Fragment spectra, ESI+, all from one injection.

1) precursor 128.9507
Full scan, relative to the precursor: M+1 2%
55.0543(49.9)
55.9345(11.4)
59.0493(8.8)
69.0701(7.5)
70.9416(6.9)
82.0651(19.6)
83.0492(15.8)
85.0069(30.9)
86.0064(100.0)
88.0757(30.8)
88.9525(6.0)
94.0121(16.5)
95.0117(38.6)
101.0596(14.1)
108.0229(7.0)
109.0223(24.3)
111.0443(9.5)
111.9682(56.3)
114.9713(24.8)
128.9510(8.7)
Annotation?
Unknown. Retention time: 35.9 min. Energy setting: 25.

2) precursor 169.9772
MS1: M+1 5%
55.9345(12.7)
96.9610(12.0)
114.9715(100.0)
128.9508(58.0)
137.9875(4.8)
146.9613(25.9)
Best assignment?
Likely inorganic or metal-containing ion. Retention time: 36.0 min. Energy setting: 25.

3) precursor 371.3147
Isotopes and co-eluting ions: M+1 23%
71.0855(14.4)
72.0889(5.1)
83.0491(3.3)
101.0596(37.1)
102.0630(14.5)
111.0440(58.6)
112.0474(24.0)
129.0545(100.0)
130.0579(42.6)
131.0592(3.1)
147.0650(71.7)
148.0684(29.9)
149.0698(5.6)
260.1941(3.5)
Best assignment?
[M+H]+ of C22H42O4; probably Di(2-ethylhexyl) adipate, CCCCC(CC)COC(=O)CCCCC(=O)OCC(CC)CCCC or a near isomer. Retention time: 36.1 min. Energy setting: 25.
Assigned peaks: 71.0855 = C5H11+; 101.0596 = C5H9O2+; 111.0440 = C6H7O2+; 129.0545 = C6H9O3+; 147.0650 = C6H11O4+
Structure candidates for C22H42O4 [M+H]+, most likely first: Di(2-ethylhexyl) adipate, CCCCC(CC)COC(=O)CCCCC(=O)OCC(CC)CCCC (0.44); something else (0.56)

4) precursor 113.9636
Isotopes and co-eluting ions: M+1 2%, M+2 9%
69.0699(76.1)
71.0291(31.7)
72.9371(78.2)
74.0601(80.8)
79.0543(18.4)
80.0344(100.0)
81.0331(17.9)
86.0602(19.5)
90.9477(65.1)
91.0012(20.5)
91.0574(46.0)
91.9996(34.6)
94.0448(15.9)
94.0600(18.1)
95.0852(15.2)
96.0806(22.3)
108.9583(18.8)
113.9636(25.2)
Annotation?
Reads as iron adduct ion (FeC2H4NO+). This scan alone may not settle the call. Retention time: 36.0 min. Energy setting: 25.

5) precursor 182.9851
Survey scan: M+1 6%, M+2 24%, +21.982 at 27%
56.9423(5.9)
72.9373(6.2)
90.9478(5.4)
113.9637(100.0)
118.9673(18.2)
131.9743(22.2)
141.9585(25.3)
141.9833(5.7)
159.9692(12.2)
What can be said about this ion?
Likely inorganic or metal-containing ion. Retention time: 35.9 min. Energy setting: 25.

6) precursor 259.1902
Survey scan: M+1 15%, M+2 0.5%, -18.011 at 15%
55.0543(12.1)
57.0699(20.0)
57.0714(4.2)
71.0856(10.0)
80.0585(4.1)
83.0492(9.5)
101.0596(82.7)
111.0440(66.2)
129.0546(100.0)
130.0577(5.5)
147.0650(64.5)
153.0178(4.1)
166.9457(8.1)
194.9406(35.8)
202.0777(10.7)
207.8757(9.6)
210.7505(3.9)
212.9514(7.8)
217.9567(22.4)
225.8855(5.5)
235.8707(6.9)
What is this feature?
[M+H]+ of C14H26O4; probably Mono(2-ethylhexyl) adipate, CCCCC(CC)COC(=O)CCCCC(=O)O or a near isomer. Class: Fatty Acyls. Retention time: 35.9 min. Energy setting: 25.
Assigned peaks: 55.0543 = C4H7+; 57.0699 = C4H9+; 71.0856 = C5H11+; 83.0492 = C5H7O+; 101.0596 = C5H9O2+; 111.0440 = C6H7O2+; 129.0546 = C6H9O3+; 147.0650 = C6H11O4+
Structure candidates for C14H26O4 [M+H]+, most likely first: Mono(2-ethylhexyl) adipate, CCCCC(CC)COC(=O)CCCCC(=O)O (0.20); Diisobutyl adipate, CC(C)COC(=O)CCCCC(=O)OCC(C)C (0.04); something else (0.76)

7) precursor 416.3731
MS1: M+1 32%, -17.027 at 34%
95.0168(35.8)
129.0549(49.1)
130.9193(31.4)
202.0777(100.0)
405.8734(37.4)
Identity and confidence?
Tentative composition C24H50NO4+. Retention time: 36.0 min. Energy setting: 25.

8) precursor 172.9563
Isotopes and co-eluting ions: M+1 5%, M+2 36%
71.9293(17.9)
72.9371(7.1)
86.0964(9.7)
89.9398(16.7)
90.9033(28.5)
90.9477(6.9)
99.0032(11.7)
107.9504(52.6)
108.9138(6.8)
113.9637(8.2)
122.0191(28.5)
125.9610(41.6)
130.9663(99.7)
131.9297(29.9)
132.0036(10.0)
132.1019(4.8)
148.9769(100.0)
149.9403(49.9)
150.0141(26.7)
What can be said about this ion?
Likely inorganic or metal-containing ion. Retention time: 36.2 min. Energy setting: 25.

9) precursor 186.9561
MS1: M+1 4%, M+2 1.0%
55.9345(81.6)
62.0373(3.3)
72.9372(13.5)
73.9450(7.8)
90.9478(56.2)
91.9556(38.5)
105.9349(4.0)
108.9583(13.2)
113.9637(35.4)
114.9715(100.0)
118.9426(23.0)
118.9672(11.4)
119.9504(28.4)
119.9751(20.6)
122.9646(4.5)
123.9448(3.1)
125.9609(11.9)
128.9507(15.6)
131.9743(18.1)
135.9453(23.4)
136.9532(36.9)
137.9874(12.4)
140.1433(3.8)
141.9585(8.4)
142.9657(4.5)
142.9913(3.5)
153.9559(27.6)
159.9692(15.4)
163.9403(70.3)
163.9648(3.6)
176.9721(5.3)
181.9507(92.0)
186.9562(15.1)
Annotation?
Likely inorganic or metal-containing ion. Retention time: 36.2 min. Energy setting: 25.

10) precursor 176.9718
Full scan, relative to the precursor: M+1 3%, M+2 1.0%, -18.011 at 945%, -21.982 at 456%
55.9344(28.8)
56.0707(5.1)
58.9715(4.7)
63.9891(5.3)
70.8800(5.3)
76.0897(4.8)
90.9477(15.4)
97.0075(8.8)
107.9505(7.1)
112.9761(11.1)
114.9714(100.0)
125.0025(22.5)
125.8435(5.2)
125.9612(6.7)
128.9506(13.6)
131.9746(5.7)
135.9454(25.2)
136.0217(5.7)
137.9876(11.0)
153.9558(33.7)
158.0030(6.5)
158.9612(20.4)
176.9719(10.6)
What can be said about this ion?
Likely inorganic or metal-containing ion. Retention time: 36.1 min. Energy setting: 25.

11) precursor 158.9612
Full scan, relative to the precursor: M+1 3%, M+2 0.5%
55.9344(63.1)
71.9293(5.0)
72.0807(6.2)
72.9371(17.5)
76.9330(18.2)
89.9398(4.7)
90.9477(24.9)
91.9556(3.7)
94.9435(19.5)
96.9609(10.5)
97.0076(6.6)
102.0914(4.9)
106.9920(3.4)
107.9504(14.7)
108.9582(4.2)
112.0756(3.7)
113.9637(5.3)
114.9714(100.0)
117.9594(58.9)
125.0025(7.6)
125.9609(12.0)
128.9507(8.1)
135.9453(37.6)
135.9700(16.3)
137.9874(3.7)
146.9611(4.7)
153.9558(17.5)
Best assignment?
Likely inorganic or metal-containing ion. Retention time: 35.9 min. Energy setting: 25.

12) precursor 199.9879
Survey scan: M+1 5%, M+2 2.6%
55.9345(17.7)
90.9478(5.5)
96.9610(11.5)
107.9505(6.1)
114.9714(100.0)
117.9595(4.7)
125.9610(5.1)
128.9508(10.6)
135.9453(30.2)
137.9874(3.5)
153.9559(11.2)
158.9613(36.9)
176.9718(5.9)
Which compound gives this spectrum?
Likely inorganic or metal-containing ion. Retention time: 36.1 min. Energy setting: 25.

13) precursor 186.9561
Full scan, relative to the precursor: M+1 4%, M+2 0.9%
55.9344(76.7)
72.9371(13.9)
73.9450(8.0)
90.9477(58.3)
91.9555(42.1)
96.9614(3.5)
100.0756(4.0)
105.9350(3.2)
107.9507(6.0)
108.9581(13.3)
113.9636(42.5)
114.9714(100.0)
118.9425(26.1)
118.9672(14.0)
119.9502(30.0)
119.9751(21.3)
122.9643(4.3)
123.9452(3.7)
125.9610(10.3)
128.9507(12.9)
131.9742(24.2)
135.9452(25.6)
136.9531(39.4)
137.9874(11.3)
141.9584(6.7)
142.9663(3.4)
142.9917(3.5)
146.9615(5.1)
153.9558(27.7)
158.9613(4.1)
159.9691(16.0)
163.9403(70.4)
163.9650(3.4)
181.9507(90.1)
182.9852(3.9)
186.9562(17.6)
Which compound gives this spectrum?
Likely inorganic or metal-containing ion. Retention time: 35.9 min. Energy setting: 25.

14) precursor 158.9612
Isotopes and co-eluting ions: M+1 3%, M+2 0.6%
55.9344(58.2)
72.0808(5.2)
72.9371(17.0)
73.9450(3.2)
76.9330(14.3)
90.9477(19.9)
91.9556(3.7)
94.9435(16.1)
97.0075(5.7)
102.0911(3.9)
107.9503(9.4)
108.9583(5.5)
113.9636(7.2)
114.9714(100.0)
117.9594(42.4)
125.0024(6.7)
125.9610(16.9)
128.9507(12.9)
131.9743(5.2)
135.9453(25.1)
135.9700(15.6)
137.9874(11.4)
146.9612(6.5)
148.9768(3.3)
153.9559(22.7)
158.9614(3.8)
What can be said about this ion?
Likely inorganic or metal-containing ion. Retention time: 36.0 min. Energy setting: 25.

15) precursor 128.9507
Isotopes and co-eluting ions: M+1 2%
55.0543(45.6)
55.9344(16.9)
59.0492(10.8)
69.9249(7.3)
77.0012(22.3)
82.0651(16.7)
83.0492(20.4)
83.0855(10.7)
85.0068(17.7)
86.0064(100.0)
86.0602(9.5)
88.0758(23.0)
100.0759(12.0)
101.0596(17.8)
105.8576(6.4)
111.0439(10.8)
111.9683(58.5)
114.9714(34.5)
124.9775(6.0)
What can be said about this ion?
Unknown. Retention time: 36.2 min. Energy setting: 25.

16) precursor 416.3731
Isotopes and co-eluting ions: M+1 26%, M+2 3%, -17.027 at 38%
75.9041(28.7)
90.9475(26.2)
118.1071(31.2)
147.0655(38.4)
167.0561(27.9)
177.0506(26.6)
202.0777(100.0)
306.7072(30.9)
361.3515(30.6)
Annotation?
Tentative composition C24H50NO4+. Retention time: 35.9 min. Energy setting: 25.

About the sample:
Source: Homo sapiens
Acquired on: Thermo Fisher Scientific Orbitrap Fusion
Sample metadata: extract: methanol; material: breast milk; clinical group: maternal vitamin D deficient (25-D <20 ng/mL); sample source: Maternal Breast Milk MS Ionization; chromatography: Reversed phase; Phenomenex Luna C18 (100 mm x 1 mm, 3-micron, 100 angstrom Pore); vitamin d status: Low
Study: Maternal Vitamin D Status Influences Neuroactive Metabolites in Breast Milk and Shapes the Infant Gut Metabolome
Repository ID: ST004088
